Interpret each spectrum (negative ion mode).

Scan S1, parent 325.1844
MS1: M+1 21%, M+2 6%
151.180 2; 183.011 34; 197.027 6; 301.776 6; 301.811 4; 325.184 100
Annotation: Tentatively Dodecylbenzenesulfonic acid, CCCCCCCCCCCCc1ccc(S(=O)(=O)O)cc1 or a related isomer (C18H30O3S, [M-H]-). Class: Benzene and substituted derivatives. Confidence 0.52. Retention 0.9 min. Collision energy 40.
Chance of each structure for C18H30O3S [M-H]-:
  Dodecylbenzenesulfonic acid, CCCCCCCCCCCCc1ccc(S(=O)(=O)O)cc1 (0.48)
  not listed (0.52)
Peak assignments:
  m/z 183.011 C8H7O3S-
  m/z 197.027 C9H9O3S-
  m/z 325.184 C18H29O3S- precursor

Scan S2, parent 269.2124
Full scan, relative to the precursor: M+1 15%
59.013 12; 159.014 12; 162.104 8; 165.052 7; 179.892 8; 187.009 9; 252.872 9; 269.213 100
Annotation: Tentative composition C16H29O3-. This scan alone may not settle the call. Retention 1.0 min. Collision energy 40.

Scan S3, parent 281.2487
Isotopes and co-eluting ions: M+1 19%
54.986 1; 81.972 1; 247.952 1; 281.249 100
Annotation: Tentative composition C18H33O2-. Retention 0.9 min. Collision energy 40.

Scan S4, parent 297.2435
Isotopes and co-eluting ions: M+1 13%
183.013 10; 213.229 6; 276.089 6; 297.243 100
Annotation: The ion is C18H33O3-. This scan alone may not settle the call. Retention 1.0 min. Collision energy 40.

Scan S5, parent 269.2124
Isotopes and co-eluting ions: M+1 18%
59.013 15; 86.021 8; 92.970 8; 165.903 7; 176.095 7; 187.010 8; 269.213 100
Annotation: Tentative composition C16H29O3-. This scan alone may not settle the call. Retention 0.9 min. Collision energy 40.

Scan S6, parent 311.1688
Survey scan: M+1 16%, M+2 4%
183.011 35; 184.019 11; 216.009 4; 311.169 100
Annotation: Likely C11-LAS, CCCCCCC(CCCC)c1ccc(S(=O)(=O)O)cc1 or a close isomer (C17H28O3S, [M-H]-). This scan alone may not settle the call. Confidence 0.75. Retention 0.9 min. Collision energy 40.
Chance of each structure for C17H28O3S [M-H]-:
  4-undecan-3-ylbenzenesulfonic acid, CCCCCCCCC(CC)c1ccc(S(=O)(=O)O)cc1 (0.30)
  C11-LAS, CCCCCCC(CCCC)c1ccc(S(=O)(=O)O)cc1 (0.23)
  4-undecan-4-ylbenzenesulfonic acid, CCCCCCCC(CCC)c1ccc(S(=O)(=O)O)cc1 (in silico) (0.03)
  4-undecan-6-ylbenzenesulfonic acid, CCCCCC(CCCCC)c1ccc(S(=O)(=O)O)cc1 (0.03)
  not listed (0.41)
Peak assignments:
  m/z 183.011 C8H7O3S-
  m/z 184.019 C8H8O3S-•
  m/z 311.169 C17H27O3S- precursor

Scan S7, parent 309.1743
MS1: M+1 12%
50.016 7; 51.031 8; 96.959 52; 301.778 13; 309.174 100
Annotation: The ion is C14H29O5S-. This scan alone may not settle the call. Retention 0.9 min. Collision energy 40.

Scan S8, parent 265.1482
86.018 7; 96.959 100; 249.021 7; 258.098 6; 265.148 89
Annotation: Tentative composition C12H25O4S-. Retention 0.9 min. Collision energy 40.

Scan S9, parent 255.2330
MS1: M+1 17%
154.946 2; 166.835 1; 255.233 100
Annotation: Tentative composition C16H31O2-. This scan alone may not settle the call. Retention 0.9 min. Collision energy 40.

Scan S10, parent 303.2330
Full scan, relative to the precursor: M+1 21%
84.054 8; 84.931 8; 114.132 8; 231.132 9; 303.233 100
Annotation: Tentative composition C20H31O2-. Retention 0.9 min. Collision energy 40.

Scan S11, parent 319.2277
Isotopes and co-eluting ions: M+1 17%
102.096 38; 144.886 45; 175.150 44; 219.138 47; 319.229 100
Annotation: Tentative composition C20H31O3-. Confidence 0.52. Retention 0.9 min. Collision energy 40.
Peak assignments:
  m/z 175.150 C13H19-
  m/z 219.138 C14H19O2-
  m/z 319.229 C20H31O3- precursor

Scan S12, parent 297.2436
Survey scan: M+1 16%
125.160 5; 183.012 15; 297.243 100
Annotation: The ion is C18H33O3-. This scan alone may not settle the call. Retention 0.9 min. Collision energy 40.

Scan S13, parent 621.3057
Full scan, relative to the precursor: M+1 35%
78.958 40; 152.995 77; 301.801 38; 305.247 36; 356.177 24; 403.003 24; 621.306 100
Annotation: Tentatively the lipid LPI 20:3 (C29H51O12P, [M-H]-). Retention 1.0 min. Collision energy 40.

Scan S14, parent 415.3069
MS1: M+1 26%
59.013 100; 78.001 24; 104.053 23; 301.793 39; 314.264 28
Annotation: Tentative composition C23H43O6-. This scan alone may not settle the call. Retention 0.9 min. Collision energy 40.

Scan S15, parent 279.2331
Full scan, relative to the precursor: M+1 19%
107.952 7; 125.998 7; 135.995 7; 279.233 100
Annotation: Tentative composition C18H31O2-. This scan alone may not settle the call. Retention 1.0 min. Collision energy 40.

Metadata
Sample origin: Homo sapiens
MS platform: Thermo Q Exactive HF hybrid Orbitrap
Preparation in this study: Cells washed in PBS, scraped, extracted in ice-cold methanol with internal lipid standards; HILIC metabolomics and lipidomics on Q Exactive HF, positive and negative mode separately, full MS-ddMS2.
Run details: time: 4 days; strain: A549; treatment: mock infection (DMEM only); material: A549 cells
Study: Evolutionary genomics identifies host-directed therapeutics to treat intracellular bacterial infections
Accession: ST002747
